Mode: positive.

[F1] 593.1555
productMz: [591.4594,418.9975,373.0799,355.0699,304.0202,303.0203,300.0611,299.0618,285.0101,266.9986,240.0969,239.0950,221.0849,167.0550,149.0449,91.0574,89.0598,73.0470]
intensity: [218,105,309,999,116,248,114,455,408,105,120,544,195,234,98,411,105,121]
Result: Likely siloxane background ion. Eluted at 11.6 min.

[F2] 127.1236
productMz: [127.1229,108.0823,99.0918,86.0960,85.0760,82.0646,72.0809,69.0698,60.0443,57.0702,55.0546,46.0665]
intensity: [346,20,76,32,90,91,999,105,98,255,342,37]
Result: Assigned ions: 72.0809 C4H10N+, 55.0546 C4H7+. Likely formula C7H14N2 ([M+H]+, ion C7H15N2+). Eluted at 11.7 min.

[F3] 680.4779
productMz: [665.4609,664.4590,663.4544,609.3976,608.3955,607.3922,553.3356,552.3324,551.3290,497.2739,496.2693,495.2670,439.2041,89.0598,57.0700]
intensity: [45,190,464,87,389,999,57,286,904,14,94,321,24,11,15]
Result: Fragments: 663.4544 C42H64O4P+, 607.3922 C38H56O4P+, 551.3290 C34H48O4P+, 495.2670 C30H40O4P+. Likely Tris(2,4-di-tert-butylphenyl)phosphate, CC(C)(C)c1ccc(OP(=O)(Oc2ccc(C(C)(C)C)cc2C(C)(C)C)Oc2ccc(C(C)(C)C)cc2C(C)(C)C)c(C(C)(C)C)c1 (C42H63O4P, [M+NH4]+). Class: Organic phosphoric acids and derivatives. Eluted at 12.0 min.
Chance of each structure for C42H63O4P [M+NH4]+: Tris(2,4-di-tert-butylphenyl)phosphate, CC(C)(C)c1ccc(OP(=O)(Oc2ccc(C(C)(C)C)cc2C(C)(C)C)Oc2ccc(C(C)(C)C)cc2C(C)(C)C)c(C(C)(C)C)c1 0.80 | not listed 0.20

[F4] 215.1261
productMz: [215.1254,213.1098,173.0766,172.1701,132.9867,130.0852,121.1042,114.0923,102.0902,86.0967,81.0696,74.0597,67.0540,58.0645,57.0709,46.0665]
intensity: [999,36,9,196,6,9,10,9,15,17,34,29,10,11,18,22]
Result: Fragments with one fitting formula: 86.0967 C5H12N+, 81.0696 C6H9+, 67.0540 C5H7+, 58.0645 C3H8N+, 57.0709 C4H9+. Eluted at 11.8 min.

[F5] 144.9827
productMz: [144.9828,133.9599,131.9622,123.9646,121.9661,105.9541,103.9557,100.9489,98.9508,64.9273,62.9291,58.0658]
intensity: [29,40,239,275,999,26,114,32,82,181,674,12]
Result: Likely inorganic or metal-containing ion. Eluted at 11.7 min.

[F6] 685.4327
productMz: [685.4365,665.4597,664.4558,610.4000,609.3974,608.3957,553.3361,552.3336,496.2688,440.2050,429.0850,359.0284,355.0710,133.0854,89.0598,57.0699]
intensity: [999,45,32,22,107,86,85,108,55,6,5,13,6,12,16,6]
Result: Best ion formula, uncertain: C42H63NaO4P+. Another ion of the same compound would help confirm this. Eluted at 12.0 min.

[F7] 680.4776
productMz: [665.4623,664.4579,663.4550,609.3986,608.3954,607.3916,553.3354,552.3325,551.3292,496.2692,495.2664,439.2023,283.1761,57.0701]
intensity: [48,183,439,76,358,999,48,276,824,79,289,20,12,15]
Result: Fragment formulas: 663.4550 C42H64O4P+, 607.3916 C38H56O4P+, 551.3292 C34H48O4P+. Likely Tris(2,4-di-tert-butylphenyl)phosphate, CC(C)(C)c1ccc(OP(=O)(Oc2ccc(C(C)(C)C)cc2C(C)(C)C)Oc2ccc(C(C)(C)C)cc2C(C)(C)C)c(C(C)(C)C)c1 (C42H63O4P, [M+NH4]+). Class: Organic phosphoric acids and derivatives. Eluted at 12.0 min.
Chance of each structure for C42H63O4P [M+NH4]+: Tris(2,4-di-tert-butylphenyl)phosphate, CC(C)(C)c1ccc(OP(=O)(Oc2ccc(C(C)(C)C)cc2C(C)(C)C)Oc2ccc(C(C)(C)C)cc2C(C)(C)C)c(C(C)(C)C)c1 0.80 | not listed 0.20

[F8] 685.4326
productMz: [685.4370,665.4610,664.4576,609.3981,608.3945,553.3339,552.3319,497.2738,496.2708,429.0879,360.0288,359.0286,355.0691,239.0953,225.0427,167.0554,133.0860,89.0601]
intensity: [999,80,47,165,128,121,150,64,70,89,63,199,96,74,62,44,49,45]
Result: Best ion formula, uncertain: C42H63NaO4P+. Another ion of the same compound would help confirm this. Eluted at 11.9 min.

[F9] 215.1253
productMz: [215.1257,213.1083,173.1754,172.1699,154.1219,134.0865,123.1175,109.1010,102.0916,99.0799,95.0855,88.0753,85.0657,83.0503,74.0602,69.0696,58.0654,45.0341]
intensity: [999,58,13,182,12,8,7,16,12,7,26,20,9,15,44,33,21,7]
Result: Mass differences fit C6H10O4 to 69.0696. Fragments with one fitting formula: 58.0654 C3H8N+. Eluted at 11.7 min.

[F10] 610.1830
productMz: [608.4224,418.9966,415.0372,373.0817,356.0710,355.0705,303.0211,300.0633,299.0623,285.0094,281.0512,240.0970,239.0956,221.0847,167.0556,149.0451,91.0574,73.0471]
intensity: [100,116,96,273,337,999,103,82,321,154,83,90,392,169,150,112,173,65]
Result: Likely siloxane background ion. Eluted at 11.7 min.

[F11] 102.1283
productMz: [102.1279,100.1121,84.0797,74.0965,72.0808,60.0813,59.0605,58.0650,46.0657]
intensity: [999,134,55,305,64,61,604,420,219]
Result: Mass differences fit C2H4 to 74.0965, C3H6 to 60.0813, C4H8 to 46.0657. Fragments with one fitting formula: 100.1121 C6H14N+, 74.0965 C4H12N+, 72.0808 C4H10N+, 58.0650 C3H8N+, 46.0657 C2H8N+. Eluted at 12.5 min.

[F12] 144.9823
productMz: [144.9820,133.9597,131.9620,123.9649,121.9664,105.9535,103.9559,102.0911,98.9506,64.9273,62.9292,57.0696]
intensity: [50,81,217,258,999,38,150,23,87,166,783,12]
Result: Likely inorganic or metal-containing ion. Eluted at 11.8 min.

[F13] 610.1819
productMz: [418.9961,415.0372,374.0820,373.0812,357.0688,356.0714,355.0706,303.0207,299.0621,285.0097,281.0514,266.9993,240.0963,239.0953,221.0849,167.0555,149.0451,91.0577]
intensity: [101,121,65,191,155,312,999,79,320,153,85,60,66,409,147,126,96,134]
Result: Likely siloxane background ion. Eluted at 11.6 min.

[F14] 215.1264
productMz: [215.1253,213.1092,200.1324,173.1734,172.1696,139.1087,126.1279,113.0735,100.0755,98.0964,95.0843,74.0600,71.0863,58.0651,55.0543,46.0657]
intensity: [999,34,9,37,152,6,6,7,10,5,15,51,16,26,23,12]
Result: Fragments with one fitting formula: 71.0863 C5H11+, 58.0651 C3H8N+, 55.0543 C4H7+, 46.0657 C2H8N+. Eluted at 11.8 min.

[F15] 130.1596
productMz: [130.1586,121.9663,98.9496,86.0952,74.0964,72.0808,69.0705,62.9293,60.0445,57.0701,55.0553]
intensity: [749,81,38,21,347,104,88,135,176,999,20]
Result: Fragments with one fitting formula: 74.0964 C4H12N+, 72.0808 C4H10N+, 57.0701 C4H9+. Eluted at 12.4 min.

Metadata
Sample origin: Taonia atomaria
Instrument: LCMS-qTOF
Preparation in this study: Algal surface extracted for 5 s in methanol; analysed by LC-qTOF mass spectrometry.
Study design: Surface metabolites of the brown alga Taonia atomaria were extracted by a brief methanol dip as part of the EMBRC-France EMPREINTES project.
Sample metadata: material: algal surface extract; extract: methanol, 5 s surface dip
Title: Taonia atomaria EMPREINTES project
